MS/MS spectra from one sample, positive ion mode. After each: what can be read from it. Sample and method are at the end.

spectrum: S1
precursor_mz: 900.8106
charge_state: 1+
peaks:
  313.282: 3
  551.616: 4  # C38H79O+
  575.477: 3
  577.588: 21
  579.721: 3
  599.532: 18  # C36H71O6+
  601.516: 85
  603.559: 43  # C36H75O6+
  605.497: 6
  627.545: 26  # C41H71O4+
  629.608: 8  # C39H81O5+
  865.904: 10
  883.754: 100
Result: The ion is C57H106NO6+. Likely class: Glycerolipids. (p = 1.00). Retention 74.5 min.

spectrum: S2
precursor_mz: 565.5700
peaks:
  95.087: 2
  97.102: 2
  109.102: 2
  281.298: 40  # C18H37N2+
  282.282: 85  # C18H36NO+
  299.309: 100  # C18H39N2O+
  309.330: 40  # C20H41N2+
  310.314: 83  # C20H40NO+
  327.340: 93  # C20H43N2O+
  547.565: 3
  565.577: 37  # C36H73N2O2+ (precursor)
Result: [M+H]+ of C36H72N2O2; probably N-[2-(hexadecanoylamino)ethyl]octadecanamide, CCCCCCCCCCCCCCCCCC(=O)NCCNC(=O)CCCCCCCCCCCCCCC or a near isomer. (p = 0.72). Retention 74.7 min.
Chance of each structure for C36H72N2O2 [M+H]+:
N-[2-(hexadecanoylamino)ethyl]octadecanamide, CCCCCCCCCCCCCCCCCC(=O)NCCNC(=O)CCCCCCCCCCCCCCC (0.72)
none of these (0.28)

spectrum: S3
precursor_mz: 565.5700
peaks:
  281.295: 86  # C18H37N2+
  282.282: 20  # C18H36NO+
  299.328: 28
  309.333: 100  # C20H41N2+
  310.313: 18  # C20H40NO+
  327.328: 32  # C21H43O2+
  335.264: 3
  509.213: 16
  547.614: 26
  548.585: 7
Result: Tentatively N-[2-(hexadecanoylamino)ethyl]octadecanamide, CCCCCCCCCCCCCCCCCC(=O)NCCNC(=O)CCCCCCCCCCCCCCC or a related isomer (C36H72N2O2, [M+H]+). This scan alone may not settle the call. (p = 0.69). Retention 74.8 min.
Chance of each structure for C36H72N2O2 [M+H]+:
N-[2-(hexadecanoylamino)ethyl]octadecanamide, CCCCCCCCCCCCCCCCCC(=O)NCCNC(=O)CCCCCCCCCCCCCCC (0.69)
none of these (0.31)

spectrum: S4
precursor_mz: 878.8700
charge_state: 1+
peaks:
  95.087: 19  # C7H11+
  97.102: 16  # C7H13+
  109.102: 19  # C8H13+
  110.106: 5
  111.118: 7  # C8H15+
  123.118: 7  # C9H15+
  135.118: 10  # C10H15+
  239.241: 4  # C16H31O+
  240.238: 5
  247.244: 5  # C18H31+
  265.256: 15  # C18H33O+
  266.258: 10
  340.294: 4
  576.514: 7
  577.523: 53
  578.528: 65
  579.534: 100
  603.536: 6
  604.545: 36
  605.552: 60
  606.564: 5
  607.565: 9
Result: Ion formula probably C56H112NO5+. This scan alone may not settle the call. (p = 0.62). Retention 74.8 min.

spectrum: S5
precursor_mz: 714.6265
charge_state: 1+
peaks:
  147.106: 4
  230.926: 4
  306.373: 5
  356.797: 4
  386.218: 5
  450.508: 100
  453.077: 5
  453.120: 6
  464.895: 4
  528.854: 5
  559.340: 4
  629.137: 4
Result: Tentative formulas, best first: C42H84NO7+ (score 0.11, explains 42%). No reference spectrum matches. Retention 75.1 min.

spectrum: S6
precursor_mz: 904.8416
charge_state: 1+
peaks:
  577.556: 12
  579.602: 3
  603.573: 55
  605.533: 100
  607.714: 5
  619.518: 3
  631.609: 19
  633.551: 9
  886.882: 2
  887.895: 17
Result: Ion formula probably C57H110NO6+. Retention 75.4 min.

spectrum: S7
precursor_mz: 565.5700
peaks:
  215.145: 6
  223.054: 5
  271.208: 9
  279.117: 10
  281.298: 43  # C18H37N2+
  282.282: 84  # C18H36NO+
  299.309: 100  # C18H39N2O+
  309.330: 42  # C20H41N2+
  310.314: 86  # C20H40NO+
  327.340: 95  # C20H43N2O+
  335.180: 6
  377.095: 5
  453.127: 7
  509.190: 24
  547.562: 3
  565.574: 38  # C36H73N2O2+ (precursor)
Result: [M+H]+ of C36H72N2O2; probably N-[2-(hexadecanoylamino)ethyl]octadecanamide, CCCCCCCCCCCCCCCCCC(=O)NCCNC(=O)CCCCCCCCCCCCCCC or a near isomer. (p = 0.71). Retention 75.7 min.
Chance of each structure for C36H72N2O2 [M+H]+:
N-[2-(hexadecanoylamino)ethyl]octadecanamide, CCCCCCCCCCCCCCCCCC(=O)NCCNC(=O)CCCCCCCCCCCCCCC (0.71)
none of these (0.29)

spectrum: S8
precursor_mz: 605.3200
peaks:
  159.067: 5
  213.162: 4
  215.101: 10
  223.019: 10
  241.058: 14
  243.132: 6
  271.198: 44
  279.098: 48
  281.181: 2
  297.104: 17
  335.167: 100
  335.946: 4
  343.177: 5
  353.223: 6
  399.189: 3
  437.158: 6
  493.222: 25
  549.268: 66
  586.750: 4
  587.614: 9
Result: [M+H]+ of C33H50O6P2, probably Bis (2,4-di-tert-butylphenyl) pentaerythritol diphosphite, CC(C)(C)c1ccc(OP2OCC3(CO2)COP(Oc2ccc(C(C)(C)C)cc2C(C)(C)C)OC3)c(C(C)(C)C)c1. This scan alone may not settle the call. (p = 0.73). Retention 75.8 min.
Chance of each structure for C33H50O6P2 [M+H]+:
Bis (2,4-di-tert-butylphenyl) pentaerythritol diphosphite, CC(C)(C)c1ccc(OP2OCC3(CO2)COP(Oc2ccc(C(C)(C)C)cc2C(C)(C)C)OC3)c(C(C)(C)C)c1 (0.73)
none of these (0.27)

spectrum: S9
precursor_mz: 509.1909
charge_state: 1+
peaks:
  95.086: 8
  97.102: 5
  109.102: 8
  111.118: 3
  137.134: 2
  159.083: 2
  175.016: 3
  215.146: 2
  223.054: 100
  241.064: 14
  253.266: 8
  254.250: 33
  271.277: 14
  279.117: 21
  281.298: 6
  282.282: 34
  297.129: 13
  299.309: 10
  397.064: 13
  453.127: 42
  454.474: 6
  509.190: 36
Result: Likely metal adduct ion. (p = 0.66). Retention 75.9 min.

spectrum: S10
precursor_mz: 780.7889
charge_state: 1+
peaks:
  283.258: 6
  311.242: 46
  325.256: 13
  339.273: 27
  353.331: 6
  367.302: 17
  381.419: 7
  395.403: 27
  437.482: 9
  451.554: 30
  465.383: 6
  479.551: 32
  493.575: 18  # C35H73+
  507.541: 100
  509.576: 18  # C35H73O+
  521.617: 9
  523.605: 5
  535.572: 11
  563.694: 6
  745.716: 7
  762.826: 16
  763.784: 18
Result: Ion formula probably C50H102NO4+. This scan alone may not settle the call. (p = 0.78). Retention 76.0 min.

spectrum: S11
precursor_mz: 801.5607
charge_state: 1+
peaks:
  95.059: 4
  95.086: 10  # C7H11+
  97.102: 13  # C7H13+
  97.927: 4
  102.907: 4
  109.102: 7  # C8H13+
  112.855: 4
  123.118: 5  # C9H15+
  181.781: 5
  184.074: 12  # C7H10N3O3+
  219.176: 100  # C15H23O+
  263.099: 3
  304.214: 4
  353.851: 3
  372.210: 3
  395.452: 4
  468.572: 4
  513.504: 3
  650.321: 4
Result: [M+NH4]+ of C48H69N3O6; best candidate, uncertain: Irganox 3114, CC(C)(C)c1cc(Cn2c(=O)n(Cc3cc(C(C)(C)C)c(O)c(C(C)(C)C)c3)c(=O)n(Cc3cc(C(C)(C)C)c(O)c(C(C)(C)C)c3)c2=O)cc(C(C)(C)C)c1O. (p = 0.68). Retention 76.1 min.
Chance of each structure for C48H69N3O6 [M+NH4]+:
Irganox 3114, CC(C)(C)c1cc(Cn2c(=O)n(Cc3cc(C(C)(C)C)c(O)c(C(C)(C)C)c3)c(=O)n(Cc3cc(C(C)(C)C)c(O)c(C(C)(C)C)c3)c2=O)cc(C(C)(C)C)c1O (0.68)
none of these (0.32)

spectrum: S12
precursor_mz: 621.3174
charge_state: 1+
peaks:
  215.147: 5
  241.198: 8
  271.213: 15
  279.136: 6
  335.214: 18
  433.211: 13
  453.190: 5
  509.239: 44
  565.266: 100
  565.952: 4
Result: The ion is C33H51O7P2+. This scan alone may not settle the call. Retention 76.2 min.

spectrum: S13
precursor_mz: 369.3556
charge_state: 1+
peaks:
  95.087: 5  # C7H11+
  109.102: 6  # C8H13+
  121.103: 3  # C9H13+
  123.118: 4  # C9H15+
  135.118: 10  # C10H15+
  147.118: 13  # C11H15+
  149.134: 6  # C11H17+
  161.134: 13  # C12H17+
  163.150: 3  # C12H19+
  175.150: 6  # C13H19+
  189.166: 4  # C14H21+
  203.182: 4  # C15H23+
  215.182: 5  # C16H23+
  229.198: 3  # C17H25+
  233.229: 4  # C17H29+
  243.213: 6  # C18H27+
  247.245: 3  # C18H31+
  257.229: 4  # C19H29+
  259.245: 5  # C19H31+
  273.261: 3  # C20H33+ (loss of C7H12)
  287.276: 4  # C21H35+ (loss of C6H10)
  369.356: 100  # C27H45+ (precursor)
Result: Tentatively 5beta-cholestane-3alpha,7alpha-diol, CC(C)CCCC(C)C1CCC2C3C(O)CC4CC(O)CCC4(C)C3CCC12C or a related isomer (C27H48O2, [M+H-2H2O]+). Likely class: Steroids and steroid derivatives. (p = 0.51). Retention 76.4 min.
Chance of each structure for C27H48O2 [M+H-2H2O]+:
5-beta-cholestan-3-beta,6-beta-diol, CC(C)CCCC(C)C1CCC2C3CC(O)C4CC(O)CCC4(C)C3CCC12C (0.13)
CC(C)CCCC(C)C1CCC2C3CCC4CC(O)CC(O)C4(C)C3CCC12C (0.06)
5beta-cholestane-3alpha,7alpha-diol, CC(C)CCCC(C)C1CCC2C3C(O)CC4CC(O)CCC4(C)C3CCC12C (0.05)
5alpha-Hydroxycholesterol, CC(C)CCCC(C)C1CCC2C3CCC4(O)CC(O)CCC4(C)C3CCC12C (0.05)
none of these (0.71)

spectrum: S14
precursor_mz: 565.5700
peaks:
  281.298: 41  # C18H37N2+
  282.282: 84  # C18H36NO+
  299.309: 100  # C18H39N2O+
  309.330: 43  # C20H41N2+
  310.314: 80  # C20H40NO+
  327.340: 95  # C20H43N2O+
  547.562: 4
  565.575: 33  # C36H73N2O2+ (precursor)
Result: [M+H]+ of C36H72N2O2; probably N-[2-(hexadecanoylamino)ethyl]octadecanamide, CCCCCCCCCCCCCCCCCC(=O)NCCNC(=O)CCCCCCCCCCCCCCC or a near isomer. Likely class: Fatty Acyls. (p = 0.72). Retention 76.7 min.
Chance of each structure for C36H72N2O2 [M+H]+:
N-[2-(hexadecanoylamino)ethyl]octadecanamide, CCCCCCCCCCCCCCCCCC(=O)NCCNC(=O)CCCCCCCCCCCCCCC (0.72)
none of these (0.28)

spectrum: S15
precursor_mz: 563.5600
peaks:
  95.087: 76  # C7H11+
  97.102: 83  # C7H13+
  109.102: 43  # C8H13+
  111.118: 75  # C8H15+
  123.118: 37  # C9H15+
  125.133: 29  # C9H17+
  135.119: 20  # C10H15+
  137.072: 13  # C7H9N2O+
  149.134: 16  # C11H17+
  201.958: 13
  209.119: 44
  237.115: 78
  254.193: 15
  271.193: 13
  281.300: 32  # C18H37N2+
  282.282: 100  # C18H36NO+
  299.309: 75  # C18H39N2O+
  307.313: 37  # C20H39N2+
  308.300: 70  # C20H38NO+
  325.324: 74  # C20H41N2O+
  369.673: 14
  509.535: 66  # C34H69O2+ (loss of C2H2N2)
Result: Ion formula probably C36H71N2O2+. (p = 0.84). Retention 76.8 min.

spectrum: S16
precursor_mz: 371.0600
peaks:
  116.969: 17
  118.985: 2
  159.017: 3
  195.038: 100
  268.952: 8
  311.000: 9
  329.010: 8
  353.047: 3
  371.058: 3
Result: Likely metal adduct ion. This scan alone may not settle the call. (p = 0.73). Retention 77.0 min.

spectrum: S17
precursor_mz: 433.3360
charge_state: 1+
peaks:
  95.087: 4
  98.049: 3
  98.985: 55
  108.032: 4
  111.046: 5  # C6H7O2+
  147.118: 15  # C11H15+
  149.025: 100  # C8H5O3+
  149.135: 6  # C11H17+
  151.015: 4
  153.898: 3
  181.992: 4
  208.923: 3
  208.951: 5
  215.148: 5  # C15H19O+
  223.054: 5
  245.000: 38
  279.126: 4
  321.028: 5
  374.763: 3
  377.096: 16
Result: Ion formula probably C27H45O4+. This scan alone may not settle the call. (p = 0.79). Retention 77.0 min.

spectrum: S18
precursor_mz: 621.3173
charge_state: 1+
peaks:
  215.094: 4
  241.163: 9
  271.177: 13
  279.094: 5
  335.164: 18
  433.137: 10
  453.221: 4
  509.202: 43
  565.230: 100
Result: The ion is C33H51O7P2+. This scan alone may not settle the call. Much of the strong signal is not assigned to this ion. Retention 77.3 min.

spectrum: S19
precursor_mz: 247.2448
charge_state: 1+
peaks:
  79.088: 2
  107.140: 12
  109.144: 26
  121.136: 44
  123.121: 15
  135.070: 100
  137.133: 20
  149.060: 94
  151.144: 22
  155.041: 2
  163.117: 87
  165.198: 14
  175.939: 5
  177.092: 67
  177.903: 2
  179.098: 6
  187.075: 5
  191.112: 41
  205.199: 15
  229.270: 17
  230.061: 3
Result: The ion is C18H31+. This scan alone may not settle the call. Much of the strong signal is not assigned to this ion. Retention 77.7 min.

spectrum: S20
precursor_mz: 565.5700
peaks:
  281.298: 49  # C18H37N2+
  282.282: 97  # C18H36NO+
  299.309: 100  # C18H39N2O+
  309.329: 44  # C20H41N2+
  310.314: 98  # C20H40NO+
  327.340: 100  # C20H43N2O+
  509.190: 3
  547.563: 4
  565.576: 30  # C36H73N2O2+ (precursor)
Result: [M+H]+ of C36H72N2O2; probably N-[2-(hexadecanoylamino)ethyl]octadecanamide, CCCCCCCCCCCCCCCCCC(=O)NCCNC(=O)CCCCCCCCCCCCCCC or a near isomer. (p = 0.73). Retention 77.9 min.
Chance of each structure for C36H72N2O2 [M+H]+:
N-[2-(hexadecanoylamino)ethyl]octadecanamide, CCCCCCCCCCCCCCCCCC(=O)NCCNC(=O)CCCCCCCCCCCCCCC (0.73)
none of these (0.27)

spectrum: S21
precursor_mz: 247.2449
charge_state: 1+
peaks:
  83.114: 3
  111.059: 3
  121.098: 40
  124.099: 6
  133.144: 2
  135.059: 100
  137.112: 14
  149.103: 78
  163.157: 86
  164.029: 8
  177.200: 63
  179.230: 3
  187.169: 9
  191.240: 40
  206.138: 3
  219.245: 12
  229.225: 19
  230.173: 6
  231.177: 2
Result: The ion is C18H31+. This scan alone may not settle the call. Much of the strong signal is not assigned to this ion. Retention 78.8 min.

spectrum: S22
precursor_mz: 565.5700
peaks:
  215.146: 2
  223.054: 3
  271.207: 3
  279.118: 3
  281.298: 44  # C18H37N2+
  282.282: 96  # C18H36NO+
  299.309: 100  # C18H39N2O+
  309.329: 46  # C20H41N2+
  310.313: 97  # C20H40NO+
  327.340: 99  # C20H43N2O+
  453.129: 3
  509.189: 6
  547.561: 3
  565.578: 28  # C36H73N2O2+ (precursor)
Result: [M+H]+ of C36H72N2O2; probably N-[2-(hexadecanoylamino)ethyl]octadecanamide, CCCCCCCCCCCCCCCCCC(=O)NCCNC(=O)CCCCCCCCCCCCCCC or a near isomer. (p = 0.72). Retention 79.0 min.
Chance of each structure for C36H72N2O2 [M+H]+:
N-[2-(hexadecanoylamino)ethyl]octadecanamide, CCCCCCCCCCCCCCCCCC(=O)NCCNC(=O)CCCCCCCCCCCCCCC (0.72)
none of these (0.28)

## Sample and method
Organism or sample type: Mus musculus
MS platform: LTQ Orbitrap Velos
Preparation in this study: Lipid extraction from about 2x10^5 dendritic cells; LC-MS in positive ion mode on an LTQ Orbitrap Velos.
Treatment: West Nile virus wild type (WNV-NY)
Time: 4 h
Method: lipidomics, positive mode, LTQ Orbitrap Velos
Material: dendritic cells
Data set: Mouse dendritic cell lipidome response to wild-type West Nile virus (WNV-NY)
Keywords: omics, proteomics, West Nile virus
